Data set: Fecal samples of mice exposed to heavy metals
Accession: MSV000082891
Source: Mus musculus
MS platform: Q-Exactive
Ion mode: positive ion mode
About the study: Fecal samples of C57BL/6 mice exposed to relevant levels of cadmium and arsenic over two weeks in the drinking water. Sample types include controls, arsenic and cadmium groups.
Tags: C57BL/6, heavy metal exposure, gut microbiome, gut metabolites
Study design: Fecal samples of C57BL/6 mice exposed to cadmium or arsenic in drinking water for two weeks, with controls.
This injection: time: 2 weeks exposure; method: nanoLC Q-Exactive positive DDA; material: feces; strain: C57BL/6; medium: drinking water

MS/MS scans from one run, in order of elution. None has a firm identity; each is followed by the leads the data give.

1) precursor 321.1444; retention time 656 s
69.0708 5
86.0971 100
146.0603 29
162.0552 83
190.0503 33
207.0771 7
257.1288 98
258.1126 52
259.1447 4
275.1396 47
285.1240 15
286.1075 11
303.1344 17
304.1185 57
Best ion formula, uncertain: C16H21N2O5+. This ion alone may not settle the call. (p = 0.81).
Annotated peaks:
m/z 304.1185 C16H18NO5+ (NH3 lost)
m/z 303.1344 C16H19N2O4+ (H2O lost)
m/z 286.1075 C16H16NO4+ (H2O + NH3 lost)
m/z 285.1240 C16H17N2O3+ (2 H2O lost)
m/z 275.1396 C15H19N2O3+ (CH2O2 lost)
m/z 259.1447 C15H19N2O2+ (CH2O3 lost)
m/z 258.1126 C15H16NO3+ (CH5NO2 lost)
m/z 257.1288 C15H17N2O2+ (CH2O2 + H2O lost)
m/z 207.0771 C10H11N2O3+
m/z 190.0503 C10H8NO3+
m/z 162.0552 C9H8NO2+
m/z 146.0603 C9H8NO+
m/z 86.0971 C5H12N+
m/z 69.0708 C5H9+

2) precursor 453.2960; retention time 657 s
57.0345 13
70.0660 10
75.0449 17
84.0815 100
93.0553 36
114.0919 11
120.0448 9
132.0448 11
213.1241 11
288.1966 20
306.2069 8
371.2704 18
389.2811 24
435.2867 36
C24H41N2O6+; most likely C24H40N2O6 as [M+H]+. No structure assigned. (p = 0.74).
Annotated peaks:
m/z 435.2867 C24H39N2O5+ (H2O lost)
m/z 389.2811 C23H37N2O3+ (CH2O2 + H2O lost)
m/z 371.2704 C23H35N2O2+ (CH6O4 lost)
m/z 306.2069 C18H28NO3+
m/z 288.1966 C18H26NO2+
m/z 213.1241 C10H17N2O3+
m/z 132.0448 C8H6NO+
m/z 120.0448 C7H6NO+
m/z 114.0919 C6H12NO+
m/z 93.0553 C3H9O3+
m/z 84.0815 C5H10N+
m/z 75.0449 C3H7O2+
m/z 70.0660 C4H8N+
m/z 57.0345 C3H5O+

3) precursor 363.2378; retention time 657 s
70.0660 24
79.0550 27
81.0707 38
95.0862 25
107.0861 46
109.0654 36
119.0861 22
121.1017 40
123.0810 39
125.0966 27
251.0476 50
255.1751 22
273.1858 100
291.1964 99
Fragments with one fitting formula: 121.1017 C9H13+, 119.0861 C9H11+, 109.0654 C7H9O+, 107.0861 C8H11+, 95.0862 C7H11+, 81.0707 C6H9+, 79.0550 C6H7+, 70.0660 C4H8N+. No confident formula. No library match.

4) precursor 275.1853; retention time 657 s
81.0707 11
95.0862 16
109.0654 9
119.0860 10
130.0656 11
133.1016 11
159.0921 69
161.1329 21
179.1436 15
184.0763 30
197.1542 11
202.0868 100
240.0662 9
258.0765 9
Fragments with one fitting formula: 159.0921 C10H11N2+, 130.0656 C9H8N+, 119.0860 C9H11+, 95.0862 C7H11+, 81.0707 C6H9+. No confident formula. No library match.

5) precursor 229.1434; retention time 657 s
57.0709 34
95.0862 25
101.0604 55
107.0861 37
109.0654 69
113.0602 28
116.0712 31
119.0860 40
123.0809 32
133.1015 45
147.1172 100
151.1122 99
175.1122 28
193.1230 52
Neutral losses: 2 H2O to 193.1230, 3 H2O to 175.1122. Fragments with one fitting formula: 109.0654 C7H9O+, 107.0861 C8H11+, 101.0604 C5H9O2+, 95.0862 C7H11+, 57.0709 C4H9+. No confident formula. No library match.

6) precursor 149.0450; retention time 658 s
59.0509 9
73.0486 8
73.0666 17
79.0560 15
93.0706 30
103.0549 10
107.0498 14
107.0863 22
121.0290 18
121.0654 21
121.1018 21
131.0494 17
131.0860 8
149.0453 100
No confident formula. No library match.

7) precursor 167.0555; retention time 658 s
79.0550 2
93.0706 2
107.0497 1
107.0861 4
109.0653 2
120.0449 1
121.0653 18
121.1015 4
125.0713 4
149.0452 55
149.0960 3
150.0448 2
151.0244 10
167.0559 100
Reads as siloxane background ion. (p = 0.95)

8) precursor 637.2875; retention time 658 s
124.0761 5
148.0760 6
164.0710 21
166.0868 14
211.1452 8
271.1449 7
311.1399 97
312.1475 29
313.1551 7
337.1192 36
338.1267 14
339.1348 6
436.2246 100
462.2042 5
C33H41N4O9+; most likely C33H40N4O9 as [M+H]+. No structure assigned. (p = 0.75).
Annotated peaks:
m/z 462.2042 C26H28N3O5+
m/z 436.2246 C25H30N3O4+
m/z 339.1348 C19H19N2O4+
m/z 338.1267 C16H20NO7+
m/z 337.1192 C19H17N2O4+
m/z 313.1551 C18H21N2O3+
m/z 312.1475 C18H20N2O3+•
m/z 311.1399 C18H19N2O3+
m/z 271.1449 C16H19N2O2+
m/z 211.1452 C11H19N2O2+
m/z 166.0868 C9H12NO2+
m/z 164.0710 C9H10NO2+
m/z 148.0760 C9H10NO+
m/z 124.0761 C7H10NO+

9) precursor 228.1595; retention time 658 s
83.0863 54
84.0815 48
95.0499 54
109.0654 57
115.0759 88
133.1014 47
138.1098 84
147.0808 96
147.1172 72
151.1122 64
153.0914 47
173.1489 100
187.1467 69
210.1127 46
Best ion formula, uncertain: C12H22NO3+. This scan alone may not settle the call. (p = 0.76).
Annotated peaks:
m/z 153.0914 C9H13O2+ (C3H9NO lost)
m/z 151.1122 C10H15O+ (C2H7NO2 lost)
m/z 147.1172 C11H15+ (CH7NO3 lost)
m/z 147.0808 C10H11O+ (C2H11NO2 lost)
m/z 133.1014 C10H13+ (C2H9NO3 lost)
m/z 115.0759 C6H11O2+
m/z 109.0654 C7H9O+
m/z 95.0499 C6H7O+
m/z 83.0863 C6H11+

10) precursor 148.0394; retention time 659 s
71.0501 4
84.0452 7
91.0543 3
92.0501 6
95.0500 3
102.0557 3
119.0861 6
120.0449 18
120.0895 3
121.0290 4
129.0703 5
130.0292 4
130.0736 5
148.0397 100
The ion is C8H6NO2+.

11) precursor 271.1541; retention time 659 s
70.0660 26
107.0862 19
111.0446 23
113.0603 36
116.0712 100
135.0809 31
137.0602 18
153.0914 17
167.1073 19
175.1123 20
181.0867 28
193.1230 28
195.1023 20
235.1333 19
Neutral losses: 2 H2O to 235.1333. Fragments with one fitting formula: 113.0603 C6H9O2+, 111.0446 C6H7O2+, 107.0862 C8H11+, 70.0660 C4H8N+. No confident formula. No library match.

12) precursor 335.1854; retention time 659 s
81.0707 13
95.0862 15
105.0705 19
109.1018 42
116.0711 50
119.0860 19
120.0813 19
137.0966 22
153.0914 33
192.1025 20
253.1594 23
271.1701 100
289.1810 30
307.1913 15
Neutral losses: CO to 307.1913, CH2O2 to 289.1810, CH2O2 + H2O to 271.1701. Fragments with one fitting formula: 120.0813 C8H10N+, 119.0860 C9H11+, 116.0711 C5H10NO2+, 109.1018 C8H13+, 105.0705 C8H9+, 95.0862 C7H11+, 81.0707 C6H9+. No confident formula. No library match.

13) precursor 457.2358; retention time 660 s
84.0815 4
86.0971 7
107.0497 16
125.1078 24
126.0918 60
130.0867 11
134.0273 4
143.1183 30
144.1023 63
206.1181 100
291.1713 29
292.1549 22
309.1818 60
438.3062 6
Best ion formula, uncertain: C25H33N2O6+. (p = 0.50).
Annotated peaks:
m/z 309.1818 C16H25N2O4+
m/z 292.1549 C16H22NO4+
m/z 291.1713 C16H23N2O3+
m/z 206.1181 C12H16NO2+
m/z 144.1023 C7H14NO2+
m/z 143.1183 C7H15N2O+
m/z 130.0867 C6H12NO2+
m/z 126.0918 C7H12NO+
m/z 125.1078 C7H13N2+
m/z 107.0497 C7H7O+
m/z 86.0971 C5H12N+
Candidates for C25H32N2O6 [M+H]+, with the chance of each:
O=C(O)CCCN(CCCNC(=O)CCc1ccc(O)cc1)C(=O)CCc1ccc(O)cc1 (in silico) 12%
something else 88%

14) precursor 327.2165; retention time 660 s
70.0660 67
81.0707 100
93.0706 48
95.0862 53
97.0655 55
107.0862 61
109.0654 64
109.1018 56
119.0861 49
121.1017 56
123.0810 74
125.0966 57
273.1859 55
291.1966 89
Neutral losses: 2 H2O to 291.1966, 3 H2O to 273.1859. Fragments with one fitting formula: 121.1017 C9H13+, 119.0861 C9H11+, 109.1018 C8H13+, 109.0654 C7H9O+, 107.0862 C8H11+, 97.0655 C6H9O+, 95.0862 C7H11+, 93.0706 C7H9+, 81.0707 C6H9+, 70.0660 C4H8N+. No confident formula. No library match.

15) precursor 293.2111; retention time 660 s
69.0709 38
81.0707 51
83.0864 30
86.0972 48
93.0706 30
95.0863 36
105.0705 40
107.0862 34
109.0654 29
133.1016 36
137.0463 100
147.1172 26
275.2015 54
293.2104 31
Neutral losses: H2O to 275.2015. Fragments with one fitting formula: 147.1172 C11H15+, 133.1016 C10H13+, 109.0654 C7H9O+, 107.0862 C8H11+, 105.0705 C8H9+, 95.0863 C7H11+, 93.0706 C7H9+, 86.0972 C5H12N+, 83.0864 C6H11+, 81.0707 C6H9+, 69.0709 C5H9+. No confident formula. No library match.
